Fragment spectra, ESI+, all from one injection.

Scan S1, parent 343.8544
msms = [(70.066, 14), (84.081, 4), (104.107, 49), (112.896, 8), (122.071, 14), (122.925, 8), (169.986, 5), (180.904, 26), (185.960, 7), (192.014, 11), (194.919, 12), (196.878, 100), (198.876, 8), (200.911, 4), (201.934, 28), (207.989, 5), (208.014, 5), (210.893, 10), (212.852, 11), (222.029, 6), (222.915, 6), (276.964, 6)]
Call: Likely inorganic or metal-containing ion. Confidence 0.65. Observed at 18 s.

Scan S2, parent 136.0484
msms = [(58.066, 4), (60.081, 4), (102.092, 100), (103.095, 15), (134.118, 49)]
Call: Composition C4H7N3NaO+; not identified further. This ion alone may not settle the call. Much of the strong signal is not assigned to this ion. Observed at 19 s.

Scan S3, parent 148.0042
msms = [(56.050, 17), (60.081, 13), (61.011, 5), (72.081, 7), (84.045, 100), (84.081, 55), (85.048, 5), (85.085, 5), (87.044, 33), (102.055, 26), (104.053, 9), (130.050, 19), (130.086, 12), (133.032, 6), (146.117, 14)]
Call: Best ion formula, uncertain: C2H7NNaO3S+. This ion alone may not settle the call. Much of the strong signal is not assigned to this ion. Observed at 20 s.

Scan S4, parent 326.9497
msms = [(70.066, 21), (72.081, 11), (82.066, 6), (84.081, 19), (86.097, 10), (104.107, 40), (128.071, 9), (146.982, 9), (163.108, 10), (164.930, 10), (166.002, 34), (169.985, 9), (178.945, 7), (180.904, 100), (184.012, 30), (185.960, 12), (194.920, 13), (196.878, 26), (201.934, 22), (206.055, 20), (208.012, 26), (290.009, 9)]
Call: By mass alone: 104.107 C5H14NO+, 86.097 C5H12N+, 84.081 C5H10N+, 82.066 C5H8N+, 72.081 C4H10N+, 70.066 C4H8N+. Often a marker: 104.107 (choline), 84.081 (lysine or pipecolate immonium), 70.066 (proline immonium); isomers are possible. Observed at 21 s.

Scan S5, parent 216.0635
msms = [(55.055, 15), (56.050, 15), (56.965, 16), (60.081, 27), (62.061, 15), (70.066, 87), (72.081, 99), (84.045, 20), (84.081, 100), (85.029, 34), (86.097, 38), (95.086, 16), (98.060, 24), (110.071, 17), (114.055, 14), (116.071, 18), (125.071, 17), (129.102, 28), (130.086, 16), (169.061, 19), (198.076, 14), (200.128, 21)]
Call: Best ion formula, uncertain: C10H11NNaO3+. This ion alone may not settle the call. Observed at 44 s.

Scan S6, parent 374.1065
msms = [(56.050, 10, "C3H6N+"), (60.045, 10, "C2H6NO+"), (70.066, 100, "C4H8N+"), (72.081, 42, "C4H10N+"), (74.060, 10, "C3H8NO+"), (81.070, 11, "C6H9+"), (84.045, 44, "C4H6NO+"), (84.081, 87, "C5H10N+"), (86.097, 62, "C5H12N+"), (87.056, 16), (88.040, 11, "C3H6NO2+"), (102.055, 24, "C4H8NO2+"), (110.071, 13), (114.066, 12), (116.070, 14, "C5H10NO2+"), (129.102, 29), (130.086, 14, "C6H12NO2+"), (132.102, 11, "C6H14NO2+"), (244.092, 11), (296.073, 9, "C11H15NNaO7+ (C2H6O3 lost)"), (356.094, 14), (374.103, 27, "C13H21NNaO10+ precursor")]
Call: C13H21NNaO10+; most likely C13H21NO10 as [M+Na]+. No structure assigned. A better scan would help confirm this. Confidence 0.84. Observed at 73 s.
Structure candidates for C13H21NO10 [M+Na]+, most likely first: N-Acetyl-9-O-acetylneuraminic acid, CC(=O)NC1C(O)CC(O)(C(=O)O)OC1C(O)C(O)COC(C)=O (17%) | CC(=O)NC1C(OC(C)=O)CC(O)(C(=O)O)OC1C(O)C(O)CO (14%) | 7-O-Acetyl-N-acetylneuraminic acid, CC(=O)NC1C(O)CC(O)(C(=O)O)OC1C(OC(C)=O)C(O)CO (9%) | CC(=O)N(C(C)=O)C1C(O)CC(O)(C(=O)O)OC1C(O)C(O)CO (3%) | not listed (57%)

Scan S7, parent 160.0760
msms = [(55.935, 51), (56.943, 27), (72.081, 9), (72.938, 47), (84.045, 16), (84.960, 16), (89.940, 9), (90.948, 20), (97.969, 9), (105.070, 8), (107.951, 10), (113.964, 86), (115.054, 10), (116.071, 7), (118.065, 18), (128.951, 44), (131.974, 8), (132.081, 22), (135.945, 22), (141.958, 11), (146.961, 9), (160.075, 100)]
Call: Best ion formula, uncertain: C10H10NO+. This ion alone may not settle the call. Much of the strong signal is not assigned to this ion. Observed at 85 s.

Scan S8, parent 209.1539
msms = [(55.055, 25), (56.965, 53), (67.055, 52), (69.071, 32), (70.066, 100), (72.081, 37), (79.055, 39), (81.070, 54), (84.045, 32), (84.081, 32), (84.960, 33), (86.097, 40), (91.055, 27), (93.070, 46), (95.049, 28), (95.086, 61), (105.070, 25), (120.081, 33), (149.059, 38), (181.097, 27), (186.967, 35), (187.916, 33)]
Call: By mass alone: 105.070 C8H9+, 95.086 C7H11+, 95.049 C6H7O+, 93.070 C7H9+, 91.055 C7H7+, 86.097 C5H12N+, 81.070 C6H9+, 79.055 C6H7+, 72.081 C4H10N+, 69.071 C5H9+, 67.055 C5H7+, 55.055 C4H7+. Often a marker: 91.055 (benzyl or tropylium), 86.097 (leucine or isoleucine immonium); isomers are possible. Observed at 89 s.

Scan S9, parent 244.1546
msms = [(55.055, 23, "C4H7+"), (67.055, 22, "C5H7+"), (69.070, 20, "C5H9+"), (70.066, 83, "C4H8N+"), (72.081, 30, "C4H10N+"), (81.070, 32, "C6H9+"), (84.045, 22, "C4H6NO+"), (84.081, 59, "C5H10N+"), (85.029, 100, "C4H5O2+"), (86.097, 44, "C5H12N+"), (91.055, 27, "C7H7+"), (95.086, 31, "C7H11+"), (105.070, 25, "C8H9+"), (109.029, 16, "C6H5O2+"), (112.051, 41), (114.066, 64), (119.086, 16, "C9H11+"), (129.102, 24), (133.101, 22, "C10H13+"), (147.116, 16, "C11H15+ (CH7NO4 lost)"), (161.132, 19), (244.152, 22, "C12H22NO4+ precursor")]
Call: Best ion formula, uncertain: C12H22NO4+. Confidence 0.65. Observed at 91 s.

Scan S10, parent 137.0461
msms = [(56.965, 3), (67.055, 1), (78.034, 1), (79.055, 1), (81.070, 1), (82.040, 1, "C3H4N3+ (C2HNO lost)"), (83.049, 1), (91.055, 3), (93.070, 1), (94.040, 4, "C4H4N3+ (HNCO lost)"), (96.045, 2), (108.044, 1), (110.035, 7, "C4H4N3O+ (HCN lost)"), (110.060, 1), (118.065, 1), (119.035, 6, "C5H3N4+ (H2O lost)"), (137.046, 100, "C5H5N4O+ precursor")]
Call: [M+H]+ of C5H4N4O; probably Hypoxanthine, Oc1ncnc2nc[nH]c12 or a near isomer. Likely class: Imidazopyrimidines. Confidence 0.71. Observed at 93 s.
Structure candidates for C5H4N4O [M+H]+, most likely first: Hypoxanthine, Oc1ncnc2nc[nH]c12 (43%) | not listed (57%)

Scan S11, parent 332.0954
msms = [(55.055, 20, "C4H7+"), (57.071, 100, "C4H9+"), (67.055, 45, "C5H7+"), (69.070, 25, "C5H9+"), (70.066, 67, "C4H8N+"), (71.086, 55, "C5H11+"), (79.055, 22, "C6H7+"), (81.070, 56, "C6H9+"), (83.086, 31, "C6H11+"), (84.045, 37, "C4H6NO+"), (84.081, 40, "C5H10N+"), (85.102, 35, "C6H13+"), (86.097, 44, "C5H12N+"), (93.070, 20, "C7H9+"), (95.086, 66, "C7H11+"), (102.055, 24, "C4H8NO2+"), (109.101, 30, "C8H13+"), (239.236, 27), (313.273, 61), (314.084, 28, "C11H17NNaO8+ (H2O lost)"), (330.250, 23), (332.094, 36, "C11H19NNaO9+ precursor")]
Call: Tentatively N-acetylneuraminate, CC(=O)NC1C(O)CC(O)(C(=O)O)OC1C(O)C(O)CO or a related isomer (C11H19NO9, [M+Na]+). A better scan would help confirm this. Confidence 0.55. Observed at 109 s.
Structure candidates for C11H19NO9 [M+Na]+, most likely first: N-acetylneuraminate, CC(=O)NC1C(O)CC(O)(C(=O)O)OC1C(O)C(O)CO (17%) | CC(=O)NC(C(O)C(O)CO)C1OC(O)(C(=O)O)CC1O (15%) | Aceneuramic acid, CC(=O)NC(C(O)CC(=O)C(=O)O)C(O)C(O)C(O)CO (5%) | CC(=O)NC(O)(CC(=O)C(=O)O)CC(O)C(O)C(O)CO (5%) | not listed (58%)

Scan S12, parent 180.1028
msms = [(70.066, 10, "C4H8N+"), (84.081, 13, "C5H10N+ (C5H4O2 lost)"), (86.097, 5), (91.055, 7, "C7H7+ (C3H7NO2 lost)"), (93.070, 4, "C7H9+ (C3H5NO2 lost)"), (103.054, 5, "C8H7+ (C2H7NO2 lost)"), (119.049, 5, "C8H7O+ (C2H7NO lost)"), (120.081, 100, "C8H10N+ (C2H4O2 lost)"), (121.065, 7, "C8H9O+ (C2H5NO lost)"), (121.084, 8), (136.076, 8, "C8H10NO+ (C2H4O lost)"), (160.075, 8), (161.079, 6), (178.134, 35), (180.101, 5, "C10H14NO2+ precursor")]
Call: C10H14NO2+; most likely C10H13NO2 as [M+H]+. No structure assigned. Confidence 0.86. Observed at 126 s.
Structure candidates for C10H13NO2 [M+H]+, most likely first: Methyl l-phenylalaninate, COC(=O)C(N)Cc1ccccc1 (48%) | not listed (52%)

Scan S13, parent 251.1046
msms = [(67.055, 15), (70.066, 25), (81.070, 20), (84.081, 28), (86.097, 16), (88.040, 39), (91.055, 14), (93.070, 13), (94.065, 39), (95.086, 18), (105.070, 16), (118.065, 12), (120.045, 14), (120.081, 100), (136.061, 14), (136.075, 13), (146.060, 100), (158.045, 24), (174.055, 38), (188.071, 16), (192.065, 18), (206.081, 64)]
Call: By mass alone: 120.081 C8H10N+, 118.065 C8H8N+, 105.070 C8H9+, 95.086 C7H11+, 94.065 C6H8N+, 93.070 C7H9+, 91.055 C7H7+, 88.040 C3H6NO2+, 86.097 C5H12N+, 84.081 C5H10N+, 81.070 C6H9+, 70.066 C4H8N+, 67.055 C5H7+. Often a marker: 120.081 (phenylalanine immonium), 86.097 (leucine or isoleucine immonium), 84.081 (lysine or pipecolate immonium); isomers are possible. Observed at 139 s.

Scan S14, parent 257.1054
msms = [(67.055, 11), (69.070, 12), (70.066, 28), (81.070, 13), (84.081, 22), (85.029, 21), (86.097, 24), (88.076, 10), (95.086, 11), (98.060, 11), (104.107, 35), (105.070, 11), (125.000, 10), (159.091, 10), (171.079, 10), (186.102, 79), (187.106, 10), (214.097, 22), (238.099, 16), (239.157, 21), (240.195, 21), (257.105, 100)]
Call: By mass alone: 105.070 C8H9+, 104.107 C5H14NO+, 98.060 C5H8NO+, 95.086 C7H11+, 88.076 C4H10NO+, 86.097 C5H12N+, 85.029 C4H5O2+, 84.081 C5H10N+, 81.070 C6H9+, 70.066 C4H8N+, 69.070 C5H9+, 67.055 C5H7+. Often a marker: 104.107 (choline), 86.097 (leucine or isoleucine immonium), 84.081 (lysine or pipecolate immonium); isomers are possible. Observed at 140 s.

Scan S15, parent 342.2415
msms = [(55.055, 5, "C4H7+"), (56.050, 5, "C3H6N+"), (69.070, 5, "C5H9+"), (70.066, 100, "C4H8N+"), (72.081, 22, "C4H10N+"), (81.070, 5, "C6H9+"), (84.045, 9, "C4H6NO+"), (84.081, 28, "C5H10N+"), (86.097, 54, "C5H12N+"), (91.055, 5, "C7H7+"), (95.086, 6, "C7H11+"), (107.049, 7, "C7H7O+"), (110.071, 11, "C5H8N3+"), (116.071, 9, "C5H10NO2+"), (120.081, 9, "C8H10N+"), (129.102, 10, "C6H13N2O+"), (183.149, 8, "C10H19N2O+"), (185.165, 7, "C10H21N2O+"), (211.144, 8, "C11H19N2O2+"), (213.160, 7, "C11H21N2O2+"), (229.154, 21, "C11H21N2O3+"), (342.237, 8, "C17H32N3O4+ precursor")]
Call: Best ion formula, uncertain: C17H32N3O4+. Confidence 0.75. Observed at 140 s.

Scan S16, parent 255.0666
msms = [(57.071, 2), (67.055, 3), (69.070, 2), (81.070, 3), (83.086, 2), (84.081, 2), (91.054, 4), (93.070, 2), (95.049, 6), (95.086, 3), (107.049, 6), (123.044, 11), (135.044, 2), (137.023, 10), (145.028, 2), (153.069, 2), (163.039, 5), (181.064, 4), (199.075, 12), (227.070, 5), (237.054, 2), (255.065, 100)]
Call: By mass alone: 107.049 C7H7O+, 91.054 C7H7+, 84.081 C5H10N+, 69.070 C5H9+, 67.055 C5H7+, 57.071 C4H9+. Often a marker: 91.054 (benzyl or tropylium), 84.081 (lysine or pipecolate immonium); isomers are possible. Observed at 149 s.

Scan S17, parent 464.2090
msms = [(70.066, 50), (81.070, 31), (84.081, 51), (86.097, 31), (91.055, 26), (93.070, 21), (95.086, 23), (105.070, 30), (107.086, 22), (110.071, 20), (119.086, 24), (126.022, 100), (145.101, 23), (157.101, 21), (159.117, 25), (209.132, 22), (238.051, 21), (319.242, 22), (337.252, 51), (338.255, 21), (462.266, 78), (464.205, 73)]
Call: By mass alone: 159.117 C12H15+, 157.101 C12H13+, 145.101 C11H13+, 119.086 C9H11+, 110.071 C5H8N3+, 107.086 C8H11+, 105.070 C8H9+, 95.086 C7H11+, 93.070 C7H9+, 91.055 C7H7+, 86.097 C5H12N+, 84.081 C5H10N+, 81.070 C6H9+, 70.066 C4H8N+. Often a marker: 110.071 (histidine immonium), 91.055 (benzyl or tropylium), 86.097 (leucine or isoleucine immonium); isomers are possible. Observed at 151 s.

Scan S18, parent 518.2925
msms = [(56.050, 7, "C3H6N+"), (70.066, 45, "C4H8N+"), (72.081, 15, "C4H10N+"), (81.070, 9, "C6H9+"), (84.045, 13, "C4H6NO+"), (84.081, 40, "C5H10N+"), (86.097, 28, "C5H12N+"), (91.054, 7, "C7H7+"), (93.070, 8, "C7H9+"), (95.086, 8, "C7H11+"), (104.107, 10, "C5H14NO+"), (105.070, 9, "C8H9+"), (110.071, 18), (119.086, 8, "C9H11+"), (126.022, 7, "C2H8NO3S+"), (129.102, 16), (145.101, 7, "C11H13+"), (148.004, 17), (184.073, 11, "C10H11NNaO+"), (454.292, 30, "C26H41NNaO4+ (CH4OS lost)"), (455.297, 8), (518.291, 100, "C27H45NNaO5S+ precursor")]
Call: C27H45NNaO5S+; most likely C27H45NO5S as [M+Na]+. No structure assigned. Likely class: Steroids and steroid derivatives. This ion alone may not settle the call. Confidence 0.74. Observed at 151 s.

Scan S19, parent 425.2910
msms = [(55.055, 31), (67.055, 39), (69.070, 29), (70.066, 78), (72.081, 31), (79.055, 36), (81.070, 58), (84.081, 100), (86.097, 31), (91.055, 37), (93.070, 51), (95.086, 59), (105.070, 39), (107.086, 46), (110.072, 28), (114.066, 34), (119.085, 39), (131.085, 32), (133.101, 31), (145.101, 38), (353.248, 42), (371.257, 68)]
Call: Tentative formulas, best first: C25H37N4O2+, score 0.26. By mass alone: 145.101 C11H13+, 133.101 C10H13+, 131.085 C10H11+, 119.085 C9H11+, 114.066 C4H8N3O+, 107.086 C8H11+, 105.070 C8H9+, 95.086 C7H11+, 93.070 C7H9+, 91.055 C7H7+, 86.097 C5H12N+, 84.081 C5H10N+, 81.070 C6H9+, 79.055 C6H7+, 72.081 C4H10N+, 70.066 C4H8N+, 69.070 C5H9+, 67.055 C5H7+, 55.055 C4H7+. Often a marker: 91.055 (benzyl or tropylium), 86.097 (leucine or isoleucine immonium), 84.081 (lysine or pipecolate immonium); isomers are possible. Observed at 155 s.

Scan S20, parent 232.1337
msms = [(55.055, 10, "C4H7+"), (57.071, 9, "C4H9+"), (67.055, 11, "C5H7+"), (69.070, 11, "C5H9+"), (72.081, 8, "C4H10N+"), (79.055, 12, "C6H7+"), (81.070, 12, "C6H9+"), (91.055, 14, "C7H7+"), (93.070, 11, "C7H9+"), (95.086, 10, "C7H11+"), (105.070, 11, "C8H9+"), (107.085, 7, "C8H11+"), (112.112, 8, "C7H14N+"), (117.070, 9, "C9H9+"), (119.086, 8, "C9H11+"), (131.086, 12, "C10H11+"), (145.101, 9, "C11H13+ (C3H5NO2 lost)"), (176.107, 8, "C11H14NO+ (C3H4O lost)"), (189.078, 10, "C11H11NO2+•"), (204.102, 95, "C12H14NO2+ (C2H4 lost)"), (205.105, 11), (232.133, 100, "C14H18NO2+ precursor")]
Call: C14H18NO2+; most likely C14H17NO2 as [M+H]+. No structure assigned. Confidence 0.82. Observed at 161 s.

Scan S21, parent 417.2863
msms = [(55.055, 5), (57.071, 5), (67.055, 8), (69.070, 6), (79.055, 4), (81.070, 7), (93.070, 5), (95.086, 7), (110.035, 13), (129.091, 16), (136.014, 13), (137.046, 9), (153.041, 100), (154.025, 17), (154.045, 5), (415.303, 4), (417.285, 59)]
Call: Tentative formulas, best first: C23H37N4O3+, score 0.43. By mass alone: 110.035 C4H4N3O+, 95.086 C7H11+, 81.070 C6H9+, 69.070 C5H9+, 67.055 C5H7+, 55.055 C4H7+. Observed at 184 s.

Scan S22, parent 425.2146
msms = [(55.055, 5, "C4H7+"), (57.071, 7, "C4H9+"), (67.055, 8, "C5H7+"), (69.070, 9, "C5H9+"), (81.070, 12, "C6H9+"), (83.086, 6, "C6H11+"), (85.029, 6, "C4H5O2+"), (93.070, 6, "C7H9+"), (95.086, 15, "C7H11+"), (98.984, 11), (105.070, 5, "C8H9+"), (107.086, 8, "C8H11+"), (109.101, 7, "C8H13+"), (113.000, 12), (119.086, 6, "C9H11+"), (121.101, 6, "C9H13+"), (133.101, 4, "C10H13+"), (155.010, 6), (169.026, 14), (365.192, 11), (423.366, 6), (425.214, 100, "C20H34NaO8+ precursor")]
Call: C20H34NaO8+; most likely C20H34O8 as [M+Na]+. No structure assigned. Confidence 0.82. Observed at 192 s.

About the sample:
Organism: Mus musculus
Acquired on: Q Exactive Plus
Sample metadata: material: large intestine tissue; time: 10 days of treatment; intestine segment position: C; treatment: vehicle; health: acute Chagas disease (T. cruzi infected)
Title: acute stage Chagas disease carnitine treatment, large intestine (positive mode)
